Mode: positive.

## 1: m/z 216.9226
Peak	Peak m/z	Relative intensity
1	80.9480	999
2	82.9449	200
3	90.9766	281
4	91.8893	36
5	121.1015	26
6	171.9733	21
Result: Probably not a sample metabolite as such: salt cluster ion, C2O2ClF3Na3+. Confidence 0.97. RT 4.2 min.

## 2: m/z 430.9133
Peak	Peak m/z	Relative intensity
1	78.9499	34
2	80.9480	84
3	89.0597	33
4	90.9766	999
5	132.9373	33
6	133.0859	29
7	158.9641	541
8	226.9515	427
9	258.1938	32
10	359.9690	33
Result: Probably not a sample metabolite as such: salt cluster ion, C6H6O12Na7+. Confidence 0.84. RT 4.2 min.

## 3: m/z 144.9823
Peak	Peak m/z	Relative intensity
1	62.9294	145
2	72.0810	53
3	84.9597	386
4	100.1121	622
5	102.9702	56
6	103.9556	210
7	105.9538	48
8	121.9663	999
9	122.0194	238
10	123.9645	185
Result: Reads as inorganic or metal-containing ion. This scan alone may not settle the call. Confidence 0.78. RT 4.2 min.

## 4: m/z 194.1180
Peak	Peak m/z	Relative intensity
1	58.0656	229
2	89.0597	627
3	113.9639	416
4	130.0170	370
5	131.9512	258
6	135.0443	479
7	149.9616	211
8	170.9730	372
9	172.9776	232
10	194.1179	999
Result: The ion is C11H16NO2+. This scan alone may not settle the call. Much of the strong signal is not assigned to this ion. RT 4.2 min.

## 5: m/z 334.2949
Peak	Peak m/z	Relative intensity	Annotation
1	88.0757	51	C4H10NO+
2	89.0598	67
3	90.9766	225
4	97.0649	104	C6H9O+
5	101.0597	61	C5H9O2+
6	111.0806	56	C7H11O+
7	182.9486	46
8	192.8214	50
9	242.2480	187	C15H32NO+ (C3H8O3 lost)
10	334.2951	999	C18H40NO4+ (precursor)
Result: The ion is C18H40NO4+. This scan alone may not settle the call. Confidence 0.94. RT 4.3 min.
Chance of each structure for C18H40NO4 [M]+: CCCCCCCCCCCC[N+](CO)(CCO)CC(O)CO (in silico) (0.07) | CCCCCCCCCCCC[N+](CCO)(CCO)CC(O)O (in silico) (0.05) | something else (0.88)

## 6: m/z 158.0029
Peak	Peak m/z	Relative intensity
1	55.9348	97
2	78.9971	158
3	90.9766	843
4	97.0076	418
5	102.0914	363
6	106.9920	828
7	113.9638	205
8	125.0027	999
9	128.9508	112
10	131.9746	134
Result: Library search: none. No formula scored well. RT 4.3 min.

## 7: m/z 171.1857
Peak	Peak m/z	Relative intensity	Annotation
1	72.0447	120
2	88.9527	194
3	89.0710	179
4	100.1121	999	C6H14N+ (C4H9N lost)
5	111.0805	80
6	122.0194	104
7	128.1436	83	C8H18N+ (C2H5N lost)
8	142.1470	84
9	148.9771	87
10	150.0142	187
Result: C10H23N2+; most likely C10H22N2 as [M+H]+. No structure assigned. Confidence 0.84. RT 4.3 min.

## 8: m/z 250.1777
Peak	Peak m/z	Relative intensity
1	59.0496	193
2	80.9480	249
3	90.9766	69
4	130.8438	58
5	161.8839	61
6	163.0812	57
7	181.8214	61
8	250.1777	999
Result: The ion is C13H25NNaO2+. Another ion of the same compound would help confirm this. RT 4.3 min.

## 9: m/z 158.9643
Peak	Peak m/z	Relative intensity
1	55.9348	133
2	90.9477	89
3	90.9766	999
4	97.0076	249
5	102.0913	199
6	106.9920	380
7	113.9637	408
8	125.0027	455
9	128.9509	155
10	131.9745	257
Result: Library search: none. No formula scored well. RT 4.3 min.

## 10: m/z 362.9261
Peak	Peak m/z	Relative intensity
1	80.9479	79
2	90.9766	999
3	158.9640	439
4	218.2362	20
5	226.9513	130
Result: Probably not a sample metabolite as such: salt cluster ion, C5H5O10Na6+. Confidence 0.94. RT 4.3 min.

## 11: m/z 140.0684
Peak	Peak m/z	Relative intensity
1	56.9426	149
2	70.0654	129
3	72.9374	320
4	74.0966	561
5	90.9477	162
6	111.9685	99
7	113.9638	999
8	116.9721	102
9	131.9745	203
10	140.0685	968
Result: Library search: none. No formula scored well. Low-mass fragments fit 70.0654 C4H8N+. RT 4.3 min.

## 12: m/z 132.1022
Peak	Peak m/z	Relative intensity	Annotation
1	79.0181	58
2	86.0965	999	C5H12N+ (CH2O2 lost)
3	87.0998	93
4	88.0043	267
5	88.0235	185
6	89.0020	104
7	97.0096	112
8	99.0033	63
9	115.9643	70
10	122.0194	149
Result: Tentatively Leucine, CC(C)CC(N)C(=O)O or a related isomer (C6H13NO2, [M+H]+). Likely class: Carboxylic acids and derivatives. Confidence 0.66. RT 4.4 min.
Chance of each structure for C6H13NO2 [M+H]+: Leucine, CC(C)CC(N)C(=O)O (0.66) | Isoleucine, CCC(C)C(N)C(=O)O (0.08) | something else (0.26)

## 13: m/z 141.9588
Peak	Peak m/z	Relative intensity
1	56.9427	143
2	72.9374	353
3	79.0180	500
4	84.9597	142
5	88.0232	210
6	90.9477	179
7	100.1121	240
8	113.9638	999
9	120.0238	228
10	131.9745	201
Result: Probably not a sample metabolite as such: iron adduct ion, FeC3H4NO2+. Confidence 0.97. RT 4.4 min.

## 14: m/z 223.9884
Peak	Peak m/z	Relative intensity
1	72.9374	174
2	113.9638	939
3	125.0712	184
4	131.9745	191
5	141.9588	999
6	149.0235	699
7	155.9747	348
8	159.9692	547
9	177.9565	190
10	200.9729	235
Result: Reads as inorganic or metal-containing ion. Confidence 0.80. RT 4.4 min.

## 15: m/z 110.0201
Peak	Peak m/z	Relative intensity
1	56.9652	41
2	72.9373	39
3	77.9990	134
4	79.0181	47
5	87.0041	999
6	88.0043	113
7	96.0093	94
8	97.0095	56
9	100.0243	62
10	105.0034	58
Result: Probably not a sample metabolite as such: magnesium adduct ion, MgC2H4N3O+. This scan alone may not settle the call. Confidence 0.89. RT 4.5 min.

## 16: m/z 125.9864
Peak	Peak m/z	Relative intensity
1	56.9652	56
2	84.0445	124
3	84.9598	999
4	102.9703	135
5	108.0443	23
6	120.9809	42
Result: Probably not a sample metabolite as such: calcium adduct ion, CaC3H4NO2+. Confidence 0.65. RT 4.5 min.

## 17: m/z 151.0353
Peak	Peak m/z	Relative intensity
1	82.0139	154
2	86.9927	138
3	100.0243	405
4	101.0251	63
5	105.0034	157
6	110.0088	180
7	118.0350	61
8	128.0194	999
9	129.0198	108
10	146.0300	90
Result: Probably not a sample metabolite as such: magnesium adduct ion, MgC5H7N2O2+. Confidence 0.79. RT 4.5 min.

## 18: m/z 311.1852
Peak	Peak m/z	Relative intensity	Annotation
1	57.0704	130	C4H9+
2	90.9766	163
3	123.0419	102
4	209.1173	999	C12H17O3+
5	210.1209	132
6	237.1120	812	C13H17O4+ (C4H10O lost)
7	238.1156	157
8	255.1229	186	C13H19O5+ (C4H8 lost)
9	293.1748	99	C17H25O4+ (H2O lost)
10	311.1850	97	C17H27O5+ (precursor)
Result: C17H27O5+; most likely C17H26O5 as [M+H]+. No structure assigned. Confidence 0.79. RT 4.5 min.

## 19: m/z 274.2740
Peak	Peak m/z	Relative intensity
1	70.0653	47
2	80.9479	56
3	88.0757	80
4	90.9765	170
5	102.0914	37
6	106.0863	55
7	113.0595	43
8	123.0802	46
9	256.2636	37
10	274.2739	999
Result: The ion is C16H36NO2+. RT 4.6 min.

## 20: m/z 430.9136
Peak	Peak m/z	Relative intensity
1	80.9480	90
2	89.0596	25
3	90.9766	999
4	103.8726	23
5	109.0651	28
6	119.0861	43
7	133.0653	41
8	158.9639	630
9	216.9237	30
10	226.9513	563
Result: Probably not a sample metabolite as such: salt cluster ion, C6H6O12Na7+. Confidence 0.84. RT 4.6 min.

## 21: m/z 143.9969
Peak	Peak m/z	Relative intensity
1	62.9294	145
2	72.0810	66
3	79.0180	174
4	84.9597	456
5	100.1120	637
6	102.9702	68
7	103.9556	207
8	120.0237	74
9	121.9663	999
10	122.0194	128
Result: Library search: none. No formula scored well. Low-mass fragments fit 79.0180 C5H3O+. RT 4.6 min.

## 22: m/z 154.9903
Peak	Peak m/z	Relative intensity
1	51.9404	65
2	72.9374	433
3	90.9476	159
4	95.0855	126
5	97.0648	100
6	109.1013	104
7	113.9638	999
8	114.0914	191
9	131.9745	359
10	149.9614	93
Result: Probably not a sample metabolite as such: iron adduct ion, FeC4H7N2O+. Confidence 0.96. RT 4.7 min.

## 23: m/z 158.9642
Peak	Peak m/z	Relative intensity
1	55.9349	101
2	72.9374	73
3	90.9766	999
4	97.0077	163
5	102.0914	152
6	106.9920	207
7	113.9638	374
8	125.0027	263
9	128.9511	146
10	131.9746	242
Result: Reads as inorganic or metal-containing ion. This scan alone may not settle the call. Confidence 0.78. RT 4.7 min.

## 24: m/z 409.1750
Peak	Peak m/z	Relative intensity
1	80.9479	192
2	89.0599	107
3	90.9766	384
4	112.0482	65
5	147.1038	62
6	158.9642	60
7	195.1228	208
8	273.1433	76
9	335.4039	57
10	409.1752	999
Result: Best ion formula, uncertain: C21H26N2NaO5+. Another ion of the same compound would help confirm this. RT 4.7 min.

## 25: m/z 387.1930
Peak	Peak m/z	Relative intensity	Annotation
1	57.0702	76	C4H9+
2	71.0494	123	C4H7O+
3	83.0492	125	C5H7O+
4	89.0597	105
5	90.9766	106
6	91.8878	109
7	175.0157	435
8	275.0686	133
9	331.1302	999	C17H19N2O5+ (C4H8 lost)
10	332.1344	187
Result: Best ion formula, uncertain: C21H27N2O5+. This scan alone may not settle the call. Confidence 0.69. RT 4.7 min.

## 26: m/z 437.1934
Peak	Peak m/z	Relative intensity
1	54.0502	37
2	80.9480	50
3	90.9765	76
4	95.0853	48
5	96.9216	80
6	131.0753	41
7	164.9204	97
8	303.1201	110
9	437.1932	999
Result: Tentatively Eplerenone, COC(=O)C1CC2=CC(=O)CCC2(C)C23OC2CC2(C)C(CCC24CCC(=O)O4)C13 (C24H30O6, [M+Na]+). RT 4.7 min.

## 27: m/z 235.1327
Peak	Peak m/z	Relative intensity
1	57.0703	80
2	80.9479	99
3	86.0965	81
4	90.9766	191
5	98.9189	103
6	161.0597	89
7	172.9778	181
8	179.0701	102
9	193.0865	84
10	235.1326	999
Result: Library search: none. No formula scored well. Neutral losses: C3H6 to 193.0865, C4H8 to 179.0701. Low-mass fragments fit 86.0965 C5H12N+, 57.0703 C4H9+. RT 4.8 min.

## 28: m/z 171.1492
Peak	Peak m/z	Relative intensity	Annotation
1	72.0446	156	C3H6NO+ (C6H13N lost)
2	88.9526	310
3	89.0710	342	C3H9N2O+ (C6H10 lost)
4	100.1121	999	C6H14N+ (C3H5NO lost)
5	111.0804	121	C7H11O+ (C2H8N2 lost)
6	122.0194	108
7	132.0039	128
8	148.9771	146
9	150.0143	245
10	171.1492	388	C9H19N2O+ (precursor)
Result: C9H19N2O+; most likely C9H18N2O as [M+H]+. No structure assigned. Confidence 0.84. RT 4.8 min.

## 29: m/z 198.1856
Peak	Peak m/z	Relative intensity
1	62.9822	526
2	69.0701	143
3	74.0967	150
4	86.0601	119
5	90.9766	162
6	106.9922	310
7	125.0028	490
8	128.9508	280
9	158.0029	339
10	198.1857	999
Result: The ion is C12H24NO+. This scan alone may not settle the call. Much of the strong signal is not assigned to this ion. RT 4.8 min.

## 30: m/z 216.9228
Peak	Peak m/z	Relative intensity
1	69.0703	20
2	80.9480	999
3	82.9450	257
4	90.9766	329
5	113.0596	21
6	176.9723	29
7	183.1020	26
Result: Probably not a sample metabolite as such: salt cluster ion, C2O2ClF3Na3+. Confidence 0.97. RT 4.8 min.

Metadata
Sample metadata: blank or medium control
